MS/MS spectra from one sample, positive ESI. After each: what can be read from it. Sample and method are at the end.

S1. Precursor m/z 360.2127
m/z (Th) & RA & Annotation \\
70.0652 & 11 & C4H8N+ \\
72.0808 & 100 & C4H10N+ \\
86.0964 & 23 & C5H12N+ \\
102.0548 & 15 & C4H8NO2+ \\
132.1019 & 12 & C6H14NO2+ \\
183.1127 & 7 & C9H15N2O2+ \\
197.1282 & 16 & C10H17N2O2+ \\
201.1231 & 73 & C9H17N2O3+ \\
229.1180 & 19 & C10H17N2O4+ \\
243.1337 & 38 & C11H19N2O4+ \\
Best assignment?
Likely formula C16H29N3O6 ([M+H]+, ion C16H30N3O6+). Retention 3.0 min.
Possible structures for C16H29N3O6 [M+H]+ (probability): Val-Glu-Ile, CCC(C)C(NC(=O)C(CCC(=O)O)NC(=O)C(N)C(C)C)C(=O)O (0.07); Glu-Val-Ile, CCC(C)C(NC(=O)C(NC(=O)C(N)CCC(=O)O)C(C)C)C(=O)O (0.03); not listed (0.90)

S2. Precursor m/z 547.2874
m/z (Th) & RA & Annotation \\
70.0652 & 40 & C4H8N+ \\
87.0553 & 22 & C3H7N2O+ \\
120.0808 & 24 & C8H10N+ \\
167.0813 & 7 & C8H11N2O2+ \\
191.1178 & 37 & C11H15N2O+ \\
215.1389 & 100 & C10H19N2O3+ \\
219.1127 & 20 & C12H15N2O2+ \\
253.1185 & 9 & C12H17N2O4+ \\
262.1184 & 7 & C13H16N3O3+ \\
295.1284 & 22 & C14H19N2O5+ \\
312.1547 & 7 & C14H22N3O5+ \\
329.1818 & 5 & C14H25N4O5+ \\
What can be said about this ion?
Likely formula C26H38N6O7 ([M+H]+, ion C26H39N6O7+). Retention 3.1 min.
Possible structures for C26H38N6O7 [M+H]+ (probability): CC(NC(=O)C(N)CC(N)=O)C(=O)NC(Cc1ccccc1)C(=O)N1CCCC1C(=O)NC(C(=O)O)C(C)C (in silico) (0.11); not listed (0.89)

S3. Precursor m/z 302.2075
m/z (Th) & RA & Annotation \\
75.0554 & 11 & C2H7N2O+ \\
86.0964 & 56 & C5H12N+ \\
132.1019 & 13 & C6H14NO2+ \\
143.1179 & 100 & C7H15N2O+ \\
171.1128 & 8 & C8H15N2O2+ \\
Best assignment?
Tentatively Gly-Leu-Ile, CCC(C)C(NC(=O)C(CC(C)C)NC(=O)CN)C(=O)O or a related isomer (C14H27N3O4, [M+H]+). Retention 3.2 min.
Possible structures for C14H27N3O4 [M+H]+ (probability): Gly-Ile-Ile, CCC(C)C(NC(=O)C(NC(=O)CN)C(C)CC)C(=O)O (0.17); Gly-Leu-Ile, CCC(C)C(NC(=O)C(CC(C)C)NC(=O)CN)C(=O)O (0.05); Gly-Ile-Leu, CCC(C)C(NC(=O)CN)C(=O)NC(CC(C)C)C(=O)O (0.04); not listed (0.74)

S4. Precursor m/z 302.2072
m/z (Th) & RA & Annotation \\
75.0553 & 10 & C2H7N2O+ \\
86.0964 & 42 & C5H12N+ \\
132.1021 & 8 & C6H14NO2+ \\
143.1179 & 100 & C7H15N2O+ \\
171.1129 & 6 & C8H15N2O2+ \\
Annotation?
Tentatively Gly-Leu-Ile, CCC(C)C(NC(=O)C(CC(C)C)NC(=O)CN)C(=O)O or a related isomer (C14H27N3O4, [M+H]+). Retention 3.3 min.
Possible structures for C14H27N3O4 [M+H]+ (probability): Gly-Ile-Ile, CCC(C)C(NC(=O)C(NC(=O)CN)C(C)CC)C(=O)O (0.17); Gly-Leu-Ile, CCC(C)C(NC(=O)C(CC(C)C)NC(=O)CN)C(=O)O (0.05); Gly-Ile-Leu, CCC(C)C(NC(=O)CN)C(=O)NC(CC(C)C)C(=O)O (0.04); not listed (0.74)

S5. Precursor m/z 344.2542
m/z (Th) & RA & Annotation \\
72.0809 & 22 & C4H10N+ \\
86.0964 & 100 & C5H12N+ \\
185.1649 & 28 & C10H21N2O+ \\
199.1805 & 29 & C11H23N2O+ \\
213.1597 & 4 & C11H21N2O2+ \\
227.1755 & 4 & C12H23N2O2+ \\
231.1703 & 7 & C11H23N2O3+ \\
What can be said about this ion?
Tentatively Val-Leu-Ile, CCC(C)C(NC(=O)C(CC(C)C)NC(=O)C(N)C(C)C)C(=O)O or a related isomer (C17H33N3O4, [M+H]+). Likely class: Polypeptides. Retention 3.4 min.

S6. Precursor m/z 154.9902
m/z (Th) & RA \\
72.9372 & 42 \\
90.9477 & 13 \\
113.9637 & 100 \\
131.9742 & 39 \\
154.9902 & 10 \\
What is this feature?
Likely inorganic or metal-containing ion. Retention 3.5 min.

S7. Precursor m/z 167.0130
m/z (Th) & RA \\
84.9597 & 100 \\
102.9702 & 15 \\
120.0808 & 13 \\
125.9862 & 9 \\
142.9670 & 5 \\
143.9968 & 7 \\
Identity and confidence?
Likely calcium adduct ion: CaC5H7N2O2+. Retention 3.5 min.

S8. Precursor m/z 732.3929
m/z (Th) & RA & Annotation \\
70.0652 & 87 & C4H8N+ \\
86.0964 & 32 & C5H12N+ \\
120.0808 & 47 & C8H10N+ \\
167.0810 & 8 & C8H11N2O2+ \\
184.1080 & 14 & C8H14N3O2+ \\
199.1804 & 56 & C11H23N2O+ \\
212.1029 & 83 & C9H14N3O3+ \\
213.0869 & 13 & C9H13N2O4+ \\
217.1335 & 15 & C13H17N2O+ \\
227.1753 & 49 & C12H23N2O2+ \\
245.0767 & 29 & C9H13N2O6+ \\
245.1289 & 9 & C14H17N2O2+ \\
262.1032 & 61 & C9H16N3O6+ \\
324.1187 & 15 & C14H18N3O6+ \\
342.1292 & 40 & C14H20N3O7+ \\
359.1557 & 100 & C14H23N4O7+ \\
360.1574 & 8 &  \\
506.2223 & 9 &  \\
What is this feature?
Ion formula probably C35H54N7O10+. Retention 3.5 min.
Possible structures for C35H53N7O10 [M+H]+ (probability): CC(C)CC(N)C(=O)N1CCCC1C(=O)NC(Cc1ccccc1)C(=O)NC(CC(=O)O)C(=O)NC(CCC(N)=O)C(=O)NC(CC(C)C)C(=O)O (0.08); CCC(C)C(NC(=O)C(CC(N)=O)NC(=O)C1CCCN1C(=O)C(CC(C)C)NC(=O)CCC(N)C(=O)O)C(=O)NC(Cc1ccccc1)C(=O)O (in silico) (0.06); not listed (0.86)

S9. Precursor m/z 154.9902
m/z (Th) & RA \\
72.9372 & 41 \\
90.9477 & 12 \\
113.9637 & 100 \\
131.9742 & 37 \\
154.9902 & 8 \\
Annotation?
Likely inorganic or metal-containing ion. Retention 3.6 min.

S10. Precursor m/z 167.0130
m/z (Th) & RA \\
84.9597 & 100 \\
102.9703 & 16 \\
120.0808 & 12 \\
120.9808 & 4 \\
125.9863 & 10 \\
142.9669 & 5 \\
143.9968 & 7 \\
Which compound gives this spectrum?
Likely calcium adduct ion: CaC5H7N2O2+. Retention 3.6 min.

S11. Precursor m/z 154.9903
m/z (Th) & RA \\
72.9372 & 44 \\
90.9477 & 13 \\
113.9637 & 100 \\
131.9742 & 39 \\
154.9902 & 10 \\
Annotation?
Likely inorganic or metal-containing ion. Retention 3.7 min.

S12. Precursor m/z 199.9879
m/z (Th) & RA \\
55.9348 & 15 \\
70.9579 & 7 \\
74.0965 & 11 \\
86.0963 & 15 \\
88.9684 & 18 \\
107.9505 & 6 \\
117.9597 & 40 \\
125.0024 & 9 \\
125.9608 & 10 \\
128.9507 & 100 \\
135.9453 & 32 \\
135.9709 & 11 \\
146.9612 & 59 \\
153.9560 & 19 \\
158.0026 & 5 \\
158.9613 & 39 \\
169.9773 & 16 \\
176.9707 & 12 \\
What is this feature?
Likely inorganic or metal-containing ion. Retention 3.7 min.

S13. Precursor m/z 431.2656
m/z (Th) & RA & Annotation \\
86.0964 & 100 & C5H12N+ \\
188.0705 & 29 & C11H10NO2+ \\
199.1804 & 47 & C11H23N2O+ \\
205.0970 & 13 & C11H13N2O2+ \\
227.1751 & 4 & C12H23N2O2+ \\
Annotation?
Likely formula C23H34N4O4 ([M+H]+, ion C23H35N4O4+). Likely class: Polypeptides. Retention 3.7 min.
Possible structures for C23H34N4O4 [M+H]+ (probability): CC(C)CC(N)C(=O)NC(CC(C)C)C(=O)NC(Cc1c[nH]c2ccccc12)C(=O)O (0.17); CCC(C)C(N)C(=O)NC(CC(C)C)C(=O)NC(Cc1c[nH]c2ccccc12)C(=O)O (0.12); CCC(C)C(NC(=O)C(N)CC(C)C)C(=O)NC(Cc1c[nH]c2ccccc12)C(=O)O (0.10); CCC(C)C(N)C(=O)NC(C(=O)NC(Cc1c[nH]c2ccccc12)C(=O)O)C(C)CC (0.08); not listed (0.53)

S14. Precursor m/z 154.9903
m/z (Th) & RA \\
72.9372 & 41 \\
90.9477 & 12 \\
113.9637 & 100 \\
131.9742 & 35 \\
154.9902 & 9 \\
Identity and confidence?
Likely inorganic or metal-containing ion. Retention 3.8 min.

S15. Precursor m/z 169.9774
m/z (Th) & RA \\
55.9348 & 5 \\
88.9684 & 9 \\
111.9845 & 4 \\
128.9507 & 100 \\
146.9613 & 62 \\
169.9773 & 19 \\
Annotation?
Likely inorganic or metal-containing ion. Retention 3.8 min.

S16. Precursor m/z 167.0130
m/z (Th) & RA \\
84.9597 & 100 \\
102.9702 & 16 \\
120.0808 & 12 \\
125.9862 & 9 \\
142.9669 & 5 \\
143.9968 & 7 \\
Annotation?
Likely calcium adduct ion: CaC5H7N2O2+. Retention 3.8 min.

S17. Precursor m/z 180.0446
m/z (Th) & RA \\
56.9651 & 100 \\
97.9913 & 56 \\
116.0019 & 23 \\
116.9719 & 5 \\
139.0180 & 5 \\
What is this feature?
Likely calcium adduct ion: CaC6H10N3O+. Retention 3.8 min.

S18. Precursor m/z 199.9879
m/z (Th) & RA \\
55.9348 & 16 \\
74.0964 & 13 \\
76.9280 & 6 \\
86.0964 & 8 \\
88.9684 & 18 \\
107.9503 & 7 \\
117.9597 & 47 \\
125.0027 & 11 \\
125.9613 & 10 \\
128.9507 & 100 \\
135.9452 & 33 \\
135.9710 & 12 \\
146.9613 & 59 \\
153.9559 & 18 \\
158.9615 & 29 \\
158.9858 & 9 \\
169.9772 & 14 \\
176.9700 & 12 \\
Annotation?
Likely inorganic or metal-containing ion. Retention 3.8 min.

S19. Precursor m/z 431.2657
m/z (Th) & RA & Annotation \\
70.0652 & 16 & C4H8N+ \\
84.0807 & 5 & C5H10N+ \\
86.0964 & 100 & C5H12N+ \\
159.0917 & 4 & C10H11N2+ \\
188.0706 & 41 & C11H10NO2+ \\
199.1804 & 57 & C11H23N2O+ \\
205.0971 & 14 & C11H13N2O2+ \\
Which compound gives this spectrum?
Likely formula C23H34N4O4 ([M+H]+, ion C23H35N4O4+). Likely class: Polypeptides. Retention 3.8 min.
Possible structures for C23H34N4O4 [M+H]+ (probability): CC(C)CC(N)C(=O)NC(CC(C)C)C(=O)NC(Cc1c[nH]c2ccccc12)C(=O)O (0.17); CCC(C)C(N)C(=O)NC(CC(C)C)C(=O)NC(Cc1c[nH]c2ccccc12)C(=O)O (0.12); CCC(C)C(NC(=O)C(N)CC(C)C)C(=O)NC(Cc1c[nH]c2ccccc12)C(=O)O (0.10); CCC(C)C(N)C(=O)NC(C(=O)NC(Cc1c[nH]c2ccccc12)C(=O)O)C(C)CC (0.08); not listed (0.53)

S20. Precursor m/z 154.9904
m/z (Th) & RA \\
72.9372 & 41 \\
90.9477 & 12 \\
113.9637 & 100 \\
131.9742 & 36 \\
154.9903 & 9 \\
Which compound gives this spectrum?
Likely inorganic or metal-containing ion. Retention 3.9 min.

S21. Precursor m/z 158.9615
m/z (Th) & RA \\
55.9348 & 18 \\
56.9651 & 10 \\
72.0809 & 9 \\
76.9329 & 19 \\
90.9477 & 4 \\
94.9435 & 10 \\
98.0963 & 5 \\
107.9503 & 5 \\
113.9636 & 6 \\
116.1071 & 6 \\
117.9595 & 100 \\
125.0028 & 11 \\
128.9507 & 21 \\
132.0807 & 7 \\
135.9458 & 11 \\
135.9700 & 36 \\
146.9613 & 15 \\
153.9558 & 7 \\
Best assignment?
Likely inorganic or metal-containing ion. Retention 3.9 min.

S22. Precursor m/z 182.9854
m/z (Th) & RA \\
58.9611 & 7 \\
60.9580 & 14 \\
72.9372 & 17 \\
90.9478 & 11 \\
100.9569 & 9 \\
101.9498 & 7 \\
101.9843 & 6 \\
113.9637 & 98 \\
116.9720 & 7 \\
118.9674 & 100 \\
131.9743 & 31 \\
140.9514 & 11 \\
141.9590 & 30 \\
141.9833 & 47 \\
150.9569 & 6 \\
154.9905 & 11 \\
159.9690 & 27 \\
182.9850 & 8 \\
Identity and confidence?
Likely inorganic or metal-containing ion. Retention 3.9 min.

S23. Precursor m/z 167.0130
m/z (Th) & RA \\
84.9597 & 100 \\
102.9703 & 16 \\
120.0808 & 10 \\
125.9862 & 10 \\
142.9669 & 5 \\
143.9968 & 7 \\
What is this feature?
Likely calcium adduct ion: CaC5H7N2O2+. Retention 3.9 min.

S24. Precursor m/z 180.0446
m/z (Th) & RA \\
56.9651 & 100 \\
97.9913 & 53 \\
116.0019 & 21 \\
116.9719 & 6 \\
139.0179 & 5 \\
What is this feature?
Likely calcium adduct ion: CaC6H10N3O+. Retention 3.9 min.

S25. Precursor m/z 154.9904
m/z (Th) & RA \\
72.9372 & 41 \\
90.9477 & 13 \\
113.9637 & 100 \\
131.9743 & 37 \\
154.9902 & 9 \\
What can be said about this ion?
Likely inorganic or metal-containing ion. Retention 3.9 min.

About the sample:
Organism listed for the study: Mammalia
Instrument: Q Exactive
Method: LC-MS/MS, Q Exactive, DDA
Extract: 50% methanol
Material: in vitro digested food
Study: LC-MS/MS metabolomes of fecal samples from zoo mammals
Tags: Feces
